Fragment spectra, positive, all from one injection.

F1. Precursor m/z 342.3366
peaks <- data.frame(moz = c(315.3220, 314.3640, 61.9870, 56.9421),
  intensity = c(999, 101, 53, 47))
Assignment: Best ion formula, uncertain: C21H44NO2+. Some main peaks are unassigned, so the spectrum may be mixed. Observed at 21.9 min.

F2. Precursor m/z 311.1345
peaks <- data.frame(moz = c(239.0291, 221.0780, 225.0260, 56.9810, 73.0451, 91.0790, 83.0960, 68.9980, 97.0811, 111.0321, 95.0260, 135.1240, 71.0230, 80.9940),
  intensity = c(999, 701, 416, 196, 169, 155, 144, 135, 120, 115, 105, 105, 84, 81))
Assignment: Reads as metal adduct ion. This scan alone may not settle the call. (p = 0.85). Observed at 21.9 min.

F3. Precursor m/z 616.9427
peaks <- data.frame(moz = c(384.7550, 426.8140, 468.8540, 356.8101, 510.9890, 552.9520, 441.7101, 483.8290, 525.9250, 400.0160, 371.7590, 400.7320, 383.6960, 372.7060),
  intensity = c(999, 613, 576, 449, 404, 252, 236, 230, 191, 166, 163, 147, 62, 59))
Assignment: Reads as inorganic or metal-containing ion. (p = 0.65). Observed at 21.9 min.

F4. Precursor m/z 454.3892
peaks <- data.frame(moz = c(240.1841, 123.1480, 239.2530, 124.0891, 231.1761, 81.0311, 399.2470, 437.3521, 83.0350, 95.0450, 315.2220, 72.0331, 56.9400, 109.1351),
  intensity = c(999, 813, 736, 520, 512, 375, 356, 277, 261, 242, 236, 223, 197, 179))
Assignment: The ion is C27H52NO4+. This scan alone may not settle the call. Some main peaks are unassigned, so the spectrum may be mixed. Observed at 21.9 min.

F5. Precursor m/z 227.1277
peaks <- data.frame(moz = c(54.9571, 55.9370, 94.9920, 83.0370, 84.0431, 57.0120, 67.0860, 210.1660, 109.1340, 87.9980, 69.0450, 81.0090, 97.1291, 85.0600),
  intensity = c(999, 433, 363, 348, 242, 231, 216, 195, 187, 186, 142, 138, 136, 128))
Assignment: The ion is C12H19O4+. This scan alone may not settle the call. Some main peaks are unassigned, so the spectrum may be mixed. Observed at 21.9 min.

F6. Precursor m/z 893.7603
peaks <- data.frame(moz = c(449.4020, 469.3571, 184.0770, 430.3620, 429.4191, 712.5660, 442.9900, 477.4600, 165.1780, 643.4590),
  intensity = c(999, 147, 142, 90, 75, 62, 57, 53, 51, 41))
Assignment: Best ion formula, uncertain: C58H101O6+. This scan alone may not settle the call. Observed at 21.9 min.

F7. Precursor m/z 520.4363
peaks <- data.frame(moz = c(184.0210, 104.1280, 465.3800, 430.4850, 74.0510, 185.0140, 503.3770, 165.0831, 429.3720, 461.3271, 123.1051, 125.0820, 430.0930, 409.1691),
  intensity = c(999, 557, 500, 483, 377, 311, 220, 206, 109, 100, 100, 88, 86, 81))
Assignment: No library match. No formula scored well. Losses from the precursor: C3H9NO2 to 429.3720. Observed at 21.9 min.

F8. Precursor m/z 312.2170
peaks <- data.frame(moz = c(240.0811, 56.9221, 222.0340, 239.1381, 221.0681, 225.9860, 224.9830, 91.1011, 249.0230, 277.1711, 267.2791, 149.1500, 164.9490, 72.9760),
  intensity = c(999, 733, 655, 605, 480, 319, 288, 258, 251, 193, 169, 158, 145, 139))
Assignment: Best ion formula, uncertain: C17H30NO4+. This ion alone may not settle the call. Some main peaks are unassigned, so the spectrum may be mixed. Observed at 21.9 min.

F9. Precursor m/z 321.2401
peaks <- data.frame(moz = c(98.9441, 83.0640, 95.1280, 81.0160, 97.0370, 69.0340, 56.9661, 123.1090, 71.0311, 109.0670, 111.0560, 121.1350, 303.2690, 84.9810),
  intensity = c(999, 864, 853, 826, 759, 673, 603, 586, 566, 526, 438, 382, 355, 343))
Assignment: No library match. No formula scored well. Observed at 21.9 min.

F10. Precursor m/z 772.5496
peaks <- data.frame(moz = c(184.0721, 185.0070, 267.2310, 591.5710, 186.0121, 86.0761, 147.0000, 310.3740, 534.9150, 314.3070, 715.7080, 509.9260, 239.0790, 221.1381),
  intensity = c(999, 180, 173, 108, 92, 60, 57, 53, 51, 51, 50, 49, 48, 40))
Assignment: Likely the lipid PC 34:3;O (C42H78NO9P, [M+H]+). (p = 0.74). Observed at 21.9 min.
Assigned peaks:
  184.0721: C5H15NO4P+
  185.0070: C7H5O6+
  267.2310: C17H31O2+
  591.5710: C39H75O3+ loss of C3H4NO6P

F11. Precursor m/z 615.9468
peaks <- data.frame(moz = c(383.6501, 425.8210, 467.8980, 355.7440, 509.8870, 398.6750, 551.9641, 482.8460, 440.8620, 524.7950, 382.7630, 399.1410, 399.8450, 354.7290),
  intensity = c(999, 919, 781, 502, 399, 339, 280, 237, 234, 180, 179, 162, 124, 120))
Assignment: Reads as inorganic or metal-containing ion. (p = 0.65). Observed at 21.9 min.

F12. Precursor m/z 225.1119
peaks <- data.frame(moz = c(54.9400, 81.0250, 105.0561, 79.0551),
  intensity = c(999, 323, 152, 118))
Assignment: The ion is C12H17O4+. This scan alone may not settle the call. Observed at 21.9 min.

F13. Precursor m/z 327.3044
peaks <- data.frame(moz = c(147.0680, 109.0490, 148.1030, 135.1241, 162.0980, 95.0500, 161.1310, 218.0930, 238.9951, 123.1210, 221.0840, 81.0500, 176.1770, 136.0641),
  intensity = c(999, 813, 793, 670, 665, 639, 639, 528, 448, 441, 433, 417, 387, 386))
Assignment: Best ion formula, uncertain: C24H39+. This scan alone may not settle the call. Some main peaks are unassigned, so the spectrum may be mixed. Observed at 21.9 min.

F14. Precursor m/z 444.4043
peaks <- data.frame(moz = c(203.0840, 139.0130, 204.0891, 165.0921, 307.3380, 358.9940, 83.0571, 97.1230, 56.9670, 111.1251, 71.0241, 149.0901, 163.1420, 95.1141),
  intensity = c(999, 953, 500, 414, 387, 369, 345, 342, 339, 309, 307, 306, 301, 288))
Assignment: Best ion formula, uncertain: C26H54NO4+. Some main peaks are unassigned, so the spectrum may be mixed. Observed at 21.9 min.

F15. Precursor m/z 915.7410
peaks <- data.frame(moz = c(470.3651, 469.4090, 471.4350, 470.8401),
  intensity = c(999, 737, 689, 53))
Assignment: Best ion formula, uncertain: C58H100NaO6+. This ion alone may not settle the call. Some main peaks are unassigned, so the spectrum may be mixed. Observed at 21.9 min.

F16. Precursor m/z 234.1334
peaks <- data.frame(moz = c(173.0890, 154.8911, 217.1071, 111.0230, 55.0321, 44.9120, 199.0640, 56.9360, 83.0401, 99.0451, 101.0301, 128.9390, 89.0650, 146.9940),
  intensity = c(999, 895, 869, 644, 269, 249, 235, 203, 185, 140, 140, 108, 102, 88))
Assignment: Best ion formula, uncertain: C10H20NO5+. Some main peaks are unassigned, so the spectrum may be mixed. Observed at 21.9 min.

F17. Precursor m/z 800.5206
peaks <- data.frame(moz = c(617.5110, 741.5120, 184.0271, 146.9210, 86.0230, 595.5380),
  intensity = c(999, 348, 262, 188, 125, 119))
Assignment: Likely formula C44H76NO8P ([M+Na]+, ion C44H76NNaO8P+). Likely class: Glycerophospholipids. This scan alone may not settle the call. (p = 0.85). Observed at 22.0 min.
Assigned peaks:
  86.0230: C3H4NO2+

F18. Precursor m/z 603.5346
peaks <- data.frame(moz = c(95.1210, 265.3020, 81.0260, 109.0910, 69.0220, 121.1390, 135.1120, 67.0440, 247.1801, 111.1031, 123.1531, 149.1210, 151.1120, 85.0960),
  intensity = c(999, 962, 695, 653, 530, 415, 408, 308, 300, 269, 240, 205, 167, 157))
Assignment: Best ion formula, uncertain: C39H71O4+. Observed at 22.0 min.

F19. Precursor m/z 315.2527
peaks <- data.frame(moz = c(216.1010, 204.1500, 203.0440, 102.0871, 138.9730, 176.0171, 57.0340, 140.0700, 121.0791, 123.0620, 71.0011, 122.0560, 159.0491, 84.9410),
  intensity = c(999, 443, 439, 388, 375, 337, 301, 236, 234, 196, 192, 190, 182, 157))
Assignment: The ion is C18H35O4+. This scan alone may not settle the call. Some main peaks are unassigned, so the spectrum may be mixed. Observed at 22.0 min.

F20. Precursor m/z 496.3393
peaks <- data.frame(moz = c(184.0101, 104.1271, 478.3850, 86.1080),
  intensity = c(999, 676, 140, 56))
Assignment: The ion is C24H51NO7P+. This scan alone may not settle the call. Some main peaks are unassigned, so the spectrum may be mixed. Observed at 22.0 min.

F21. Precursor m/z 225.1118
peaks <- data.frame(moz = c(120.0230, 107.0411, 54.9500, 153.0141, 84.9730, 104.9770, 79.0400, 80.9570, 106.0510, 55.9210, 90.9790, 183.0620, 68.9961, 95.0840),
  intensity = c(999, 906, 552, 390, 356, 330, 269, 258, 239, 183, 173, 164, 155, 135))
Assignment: The ion is C12H17O4+. This scan alone may not settle the call. Some main peaks are unassigned, so the spectrum may be mixed. Observed at 22.0 min.

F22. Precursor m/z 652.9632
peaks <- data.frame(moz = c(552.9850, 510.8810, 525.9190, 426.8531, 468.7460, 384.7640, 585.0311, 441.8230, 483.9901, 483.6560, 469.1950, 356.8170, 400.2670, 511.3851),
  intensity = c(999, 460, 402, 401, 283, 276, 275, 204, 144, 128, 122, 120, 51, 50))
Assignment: Reads as inorganic or metal-containing ion. (p = 0.65). Observed at 22.0 min.

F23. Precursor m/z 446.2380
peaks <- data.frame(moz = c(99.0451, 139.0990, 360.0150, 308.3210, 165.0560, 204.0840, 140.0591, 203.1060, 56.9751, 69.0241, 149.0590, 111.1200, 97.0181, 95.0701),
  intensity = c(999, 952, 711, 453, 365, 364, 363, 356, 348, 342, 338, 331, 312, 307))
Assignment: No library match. No formula scored well. Observed at 22.0 min.

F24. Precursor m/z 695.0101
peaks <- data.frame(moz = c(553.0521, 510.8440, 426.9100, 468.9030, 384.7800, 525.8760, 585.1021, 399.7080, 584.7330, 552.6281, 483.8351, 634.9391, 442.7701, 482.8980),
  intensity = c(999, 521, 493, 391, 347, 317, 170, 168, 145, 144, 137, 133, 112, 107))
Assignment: Reads as inorganic or metal-containing ion. (p = 0.65). Observed at 22.0 min.

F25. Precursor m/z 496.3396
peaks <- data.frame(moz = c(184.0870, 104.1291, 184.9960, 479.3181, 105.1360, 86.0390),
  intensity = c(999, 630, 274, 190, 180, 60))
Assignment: The ion is C24H51NO7P+. This scan alone may not settle the call. Observed at 22.0 min.

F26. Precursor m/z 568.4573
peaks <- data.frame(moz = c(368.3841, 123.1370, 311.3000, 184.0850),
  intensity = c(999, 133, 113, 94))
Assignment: Best ion formula, uncertain: C33H62NO6+. This scan alone may not settle the call. Observed at 22.0 min.

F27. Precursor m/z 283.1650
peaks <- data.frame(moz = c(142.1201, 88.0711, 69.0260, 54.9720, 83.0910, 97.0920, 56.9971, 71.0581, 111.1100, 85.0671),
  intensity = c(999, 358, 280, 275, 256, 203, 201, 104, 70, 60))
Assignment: Best ion formula, uncertain: C14H23N2O4+. This scan alone may not settle the call. Some main peaks are unassigned, so the spectrum may be mixed. Observed at 22.0 min.

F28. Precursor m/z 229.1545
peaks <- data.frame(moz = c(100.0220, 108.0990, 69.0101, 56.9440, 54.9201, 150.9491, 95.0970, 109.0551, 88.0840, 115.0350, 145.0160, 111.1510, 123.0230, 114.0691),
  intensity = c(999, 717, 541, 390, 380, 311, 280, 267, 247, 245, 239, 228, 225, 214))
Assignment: Best ion formula, uncertain: C11H21N2O3+. This scan alone may not settle the call. Observed at 22.0 min.

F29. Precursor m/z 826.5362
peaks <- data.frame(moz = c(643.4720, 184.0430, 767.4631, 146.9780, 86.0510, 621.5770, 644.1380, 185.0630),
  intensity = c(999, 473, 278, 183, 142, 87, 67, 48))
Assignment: Likely the lipid PC 38:7 (C46H78NO8P, [M+Na]+). This ion alone may not settle the call. (p = 0.76). Observed at 22.0 min.
Assigned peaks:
  643.4720: C43H63O4+ loss of C3H15NNaO4P

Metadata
Organism: Homo sapiens
Acquired on: Orbitrap Eclipse
Method: MS/MS in quadrupole linear ion trap
Material: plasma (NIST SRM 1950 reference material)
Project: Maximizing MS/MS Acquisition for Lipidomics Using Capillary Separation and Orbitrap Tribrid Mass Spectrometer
Tags: lipidomics, nanoLC, tribrid instrument
